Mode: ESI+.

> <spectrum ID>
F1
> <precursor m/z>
294.2418
276.2029; I=1000
235.2047; I=345 C16H27O+ loss of C2H5NO
253.2143; I=240
217.1948; I=213 C16H25+ loss of C2H7NO2
97.1013; I=142 C7H13+
81.0701; I=130 C6H9+
258.1931; I=120
95.0858; I=120 C7H11+
69.0703; I=119 C5H9+
121.1014; I=116 C9H13+
111.1165; I=107 C8H15+
83.0860; I=104 C6H11+
294.2437; I=103 C18H32NO2+ precursor
96.0887; I=87
93.0699; I=85 C7H9+
276.1712; I=83
133.1008; I=79 C10H13+
276.2322; I=76 C18H30NO+ loss of H2O
277.2160; I=75 C18H29O2+ loss of NH3
147.1158; I=71 C11H15+
135.1160; I=71 C10H15+
67.0545; I=69 C5H7+
109.1013; I=68 C8H13+
248.2087; I=67
94.0736; I=62
148.1201; I=61
193.1953; I=61 C14H25+
149.1327; I=60 C11H17+
END
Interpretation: The ion is C18H32NO2+. This ion alone may not settle the call. RT 646 s.

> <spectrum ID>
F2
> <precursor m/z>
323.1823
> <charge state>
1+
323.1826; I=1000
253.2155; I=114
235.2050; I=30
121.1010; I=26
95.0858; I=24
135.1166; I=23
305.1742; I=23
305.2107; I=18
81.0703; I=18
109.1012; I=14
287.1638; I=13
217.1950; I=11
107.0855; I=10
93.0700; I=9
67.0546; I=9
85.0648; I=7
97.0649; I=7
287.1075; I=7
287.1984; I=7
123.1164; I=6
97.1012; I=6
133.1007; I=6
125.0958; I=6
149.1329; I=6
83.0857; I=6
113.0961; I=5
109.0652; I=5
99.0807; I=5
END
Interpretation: Best ion formula, uncertain: C16H28NaO5+. This ion alone may not settle the call. RT 650 s.

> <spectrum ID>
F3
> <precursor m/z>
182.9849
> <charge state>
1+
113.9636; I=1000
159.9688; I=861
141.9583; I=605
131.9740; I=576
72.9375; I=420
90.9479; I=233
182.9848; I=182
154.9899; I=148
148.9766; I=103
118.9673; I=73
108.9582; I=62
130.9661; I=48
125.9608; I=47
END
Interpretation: Reads as inorganic or metal-containing ion. RT 653 s.

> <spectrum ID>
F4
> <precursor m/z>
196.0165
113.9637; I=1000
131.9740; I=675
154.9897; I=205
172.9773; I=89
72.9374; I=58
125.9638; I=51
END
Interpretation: Reads as inorganic or metal-containing ion. RT 654 s.

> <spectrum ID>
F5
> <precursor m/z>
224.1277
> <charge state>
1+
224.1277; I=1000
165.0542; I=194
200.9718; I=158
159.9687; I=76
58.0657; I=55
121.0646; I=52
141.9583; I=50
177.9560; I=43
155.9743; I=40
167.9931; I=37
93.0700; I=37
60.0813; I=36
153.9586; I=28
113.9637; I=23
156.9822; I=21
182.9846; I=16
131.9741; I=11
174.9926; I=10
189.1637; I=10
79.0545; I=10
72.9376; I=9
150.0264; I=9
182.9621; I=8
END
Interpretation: Best ion formula, uncertain: C12H18NO3+. RT 660 s.

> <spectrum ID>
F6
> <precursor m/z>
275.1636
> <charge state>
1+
275.1635; I=1000 C17H23O3+ precursor
147.0800; I=156 C10H11O+
229.1580; I=143 C16H21O+ loss of CH2O2
133.0645; I=33 C9H9O+
159.0800; I=32 C11H11O+
107.0490; I=30 C7H7O+
173.0957; I=29 C12H13O+
109.1012; I=23 C8H13+
97.0649; I=21 C6H9O+
257.1529; I=20 C17H21O2+ loss of H2O
109.0649; I=16 C7H9O+
133.1013; I=15 C10H13+
95.0857; I=14 C7H11+
257.1900; I=13
121.0647; I=13 C8H9O+
147.1161; I=12 C11H15+
105.0699; I=11 C8H9+
201.1271; I=9 C14H17O+ loss of C3H6O2
119.0855; I=9 C9H11+
239.1428; I=9 C17H19O+ loss of 2 H2O
211.1474; I=8 C16H19+ loss of CH2O2 + H2O
252.8734; I=8
81.0703; I=8 C6H9+
159.1165; I=7 C12H15+
93.0701; I=7 C7H9+
91.0542; I=7 C7H7+
161.0954; I=7 C11H13O+
107.0856; I=7 C8H11+
END
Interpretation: Tentatively Podocarpic acid, CC1(C(=O)O)CCCC2(C)c3cc(O)ccc3CCC12 (C17H22O3, [M+H]+). Class: Prenol lipids. RT 661 s.
Possible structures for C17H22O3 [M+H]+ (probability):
  0.62 Podocarpic acid, CC1(C(=O)O)CCCC2(C)c3cc(O)ccc3CCC12
  0.09 13-Hydroxy-8,11,13-podocarpatrien-18-oic acid, CC1(C(=O)O)CCCC2(C)c3ccc(O)cc3CCC12
  0.07 CC12CCC(=O)C=C1CCC1C2=CCCC1(C)C(=O)O
  0.22 not listed

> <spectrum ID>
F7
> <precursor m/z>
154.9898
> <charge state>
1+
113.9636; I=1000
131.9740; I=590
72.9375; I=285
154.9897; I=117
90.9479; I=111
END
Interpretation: Reads as inorganic or metal-containing ion. RT 669 s.

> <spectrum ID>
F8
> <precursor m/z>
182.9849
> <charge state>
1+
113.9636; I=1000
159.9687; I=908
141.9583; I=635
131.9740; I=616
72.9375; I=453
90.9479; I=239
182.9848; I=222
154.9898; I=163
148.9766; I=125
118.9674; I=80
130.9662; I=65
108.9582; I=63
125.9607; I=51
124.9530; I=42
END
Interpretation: Reads as inorganic or metal-containing ion. RT 686 s.

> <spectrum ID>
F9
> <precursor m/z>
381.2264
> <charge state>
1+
363.2155; I=1000 C21H31O5+ loss of H2O
289.1789; I=510 C18H25O3+ loss of C3H8O3
159.0800; I=220 C11H11O+
271.1687; I=168 C18H23O2+
233.1534; I=122 C15H21O2+
57.0341; I=84 C3H5O+
67.0548; I=82 C5H7+
135.0801; I=72 C9H11O+
125.0961; I=68 C8H13O+
215.1423; I=64 C15H19O+
189.1114; I=55 C9H17O4+
109.1011; I=52 C8H13+
97.1015; I=51 C7H13+
253.1578; I=48 C18H21O+
107.0860; I=48 C8H11+
79.0545; I=40 C6H7+
END
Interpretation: Tentatively the lipid MG 18:5;O2 (C21H32O6, [M+H]+). RT 686 s.

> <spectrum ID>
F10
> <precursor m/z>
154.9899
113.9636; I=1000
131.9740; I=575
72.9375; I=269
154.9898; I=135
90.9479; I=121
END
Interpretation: Reads as inorganic or metal-containing ion. RT 690 s.

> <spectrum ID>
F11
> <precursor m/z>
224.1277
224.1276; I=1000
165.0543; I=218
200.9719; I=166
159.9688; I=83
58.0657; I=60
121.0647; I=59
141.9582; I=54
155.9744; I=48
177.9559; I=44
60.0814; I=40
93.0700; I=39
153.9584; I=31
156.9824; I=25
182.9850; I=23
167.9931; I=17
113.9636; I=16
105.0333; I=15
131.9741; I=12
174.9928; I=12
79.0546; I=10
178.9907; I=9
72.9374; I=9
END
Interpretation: Best ion formula, uncertain: C12H18NO3+. RT 694 s.

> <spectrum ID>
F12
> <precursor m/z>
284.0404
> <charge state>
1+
284.0399; I=1000 C12H14NO3S2+ precursor
224.0192; I=591 C10H10NOS2+ loss of C2H4O2
234.0034; I=112 C11H8NOS2+ loss of CH6O2
226.1301; I=111
105.0335; I=88 C7H5O+
167.9931; I=74 C7H6NS2+
266.0284; I=58
97.0649; I=53 C6H9O+
224.1058; I=44
59.0497; I=37 C3H7O+
266.1607; I=33
END
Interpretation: [M+H]+ of C12H13NO3S2, probably COC(=O)C(C)(O)CSc1nc2ccccc2s1. Class: Benzothiazoles. RT 703 s.
Possible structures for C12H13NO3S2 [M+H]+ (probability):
  0.75 COC(=O)C(C)(O)CSc1nc2ccccc2s1
  0.25 not listed

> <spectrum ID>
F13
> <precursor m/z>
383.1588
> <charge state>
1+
383.1582; I=1000 C18H29ClNaO5+ precursor
347.1820; I=297 C18H28NaO5+ loss of HCl
161.0573; I=23 C8H10NaO2+
209.1145; I=17 C10H18NaO3+
347.2241; I=15
329.1705; I=14
END
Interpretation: Best ion formula, uncertain: C18H29ClNaO5+. RT 705 s.

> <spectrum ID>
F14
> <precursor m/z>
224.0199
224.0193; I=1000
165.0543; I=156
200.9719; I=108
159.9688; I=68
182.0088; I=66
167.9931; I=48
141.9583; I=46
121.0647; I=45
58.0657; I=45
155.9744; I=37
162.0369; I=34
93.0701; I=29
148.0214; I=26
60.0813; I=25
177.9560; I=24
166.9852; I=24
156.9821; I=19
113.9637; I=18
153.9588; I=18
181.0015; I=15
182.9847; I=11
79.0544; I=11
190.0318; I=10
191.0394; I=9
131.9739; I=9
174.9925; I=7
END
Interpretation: The ion is C10H10NOS2+. RT 707 s.

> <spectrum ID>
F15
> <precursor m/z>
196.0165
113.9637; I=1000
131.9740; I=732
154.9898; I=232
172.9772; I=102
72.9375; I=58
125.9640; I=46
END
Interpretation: Reads as inorganic or metal-containing ion. RT 708 s.

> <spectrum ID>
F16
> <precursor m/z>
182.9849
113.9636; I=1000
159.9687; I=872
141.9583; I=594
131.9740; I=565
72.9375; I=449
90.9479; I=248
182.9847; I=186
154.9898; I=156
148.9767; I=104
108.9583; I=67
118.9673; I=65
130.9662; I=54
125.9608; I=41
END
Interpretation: Reads as inorganic or metal-containing ion. RT 710 s.

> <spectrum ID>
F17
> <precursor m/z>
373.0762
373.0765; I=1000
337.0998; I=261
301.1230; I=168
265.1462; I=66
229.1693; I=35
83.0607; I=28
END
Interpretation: Precursor loses HCl to 337.0998. Fragments with one fitting formula: 83.0607 C4H7N2+. RT 711 s.

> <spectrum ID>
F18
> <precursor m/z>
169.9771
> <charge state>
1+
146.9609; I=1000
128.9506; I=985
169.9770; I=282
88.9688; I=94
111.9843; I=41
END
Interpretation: Reads as inorganic or metal-containing ion. RT 714 s.

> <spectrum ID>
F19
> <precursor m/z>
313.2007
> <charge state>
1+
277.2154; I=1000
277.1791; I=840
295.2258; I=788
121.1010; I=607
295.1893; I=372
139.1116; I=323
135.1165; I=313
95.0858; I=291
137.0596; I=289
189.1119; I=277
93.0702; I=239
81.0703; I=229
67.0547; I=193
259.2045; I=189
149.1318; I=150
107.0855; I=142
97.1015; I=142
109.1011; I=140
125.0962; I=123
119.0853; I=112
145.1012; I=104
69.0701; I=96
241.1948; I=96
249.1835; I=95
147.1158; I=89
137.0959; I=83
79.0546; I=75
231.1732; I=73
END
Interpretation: Precursor loses H2O to 295.1893, 2 H2O to 277.1791. Fragments with one fitting formula: 149.1318 C11H17+, 139.1116 C9H15O+, 137.0959 C9H13O+, 137.0596 C8H9O2+, 135.1165 C10H15+, 125.0962 C8H13O+, 121.1010 C9H13+, 119.0853 C9H11+, 109.1011 C8H13+, 107.0855 C8H11+, 97.1015 C7H13+, 95.0858 C7H11+, 93.0702 C7H9+, 81.0703 C6H9+, 79.0546 C6H7+, 69.0701 C5H9+. RT 715 s.

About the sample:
Organism: Solanum
Instrument: Q Exactive Plus
Preparation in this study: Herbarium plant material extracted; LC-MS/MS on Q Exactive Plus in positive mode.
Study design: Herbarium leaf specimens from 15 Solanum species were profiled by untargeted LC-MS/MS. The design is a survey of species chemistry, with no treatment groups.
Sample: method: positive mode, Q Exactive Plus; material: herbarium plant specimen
Project: RFA Herbarium Solanum samples 2018
Keywords: Solanum, Herbarium
Repository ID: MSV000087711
